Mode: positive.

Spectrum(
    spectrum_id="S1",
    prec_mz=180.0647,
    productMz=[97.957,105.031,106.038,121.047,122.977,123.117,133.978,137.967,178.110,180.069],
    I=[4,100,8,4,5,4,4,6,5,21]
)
Composition C9H10NO3+; not identified further. A better scan would help confirm this. Much of the strong signal is not assigned to this ion. Observed at 1.5 min.

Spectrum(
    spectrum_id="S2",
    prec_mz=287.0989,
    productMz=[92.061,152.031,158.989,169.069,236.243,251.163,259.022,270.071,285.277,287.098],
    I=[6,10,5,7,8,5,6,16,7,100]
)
Tentative composition C13H16N2NaO4+. A better scan would help confirm this. Observed at 1.8 min.

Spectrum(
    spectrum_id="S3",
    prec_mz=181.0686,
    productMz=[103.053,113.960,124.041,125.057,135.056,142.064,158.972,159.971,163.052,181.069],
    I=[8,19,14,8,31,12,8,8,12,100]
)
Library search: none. No formula scored well. Fragments with one fitting formula: 103.053 C8H7+. Observed at 1.0 min.

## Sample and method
Species: Homo sapiens
Instrument: maXis
Study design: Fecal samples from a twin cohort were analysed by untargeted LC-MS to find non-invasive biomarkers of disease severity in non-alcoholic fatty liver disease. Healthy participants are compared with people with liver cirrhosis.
Clinical group: healthy
Material: feces
Method: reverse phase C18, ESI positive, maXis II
Extract: methanol-water (1:1)
Data set: twin study
Keywords: fecal, NAFLD, twins
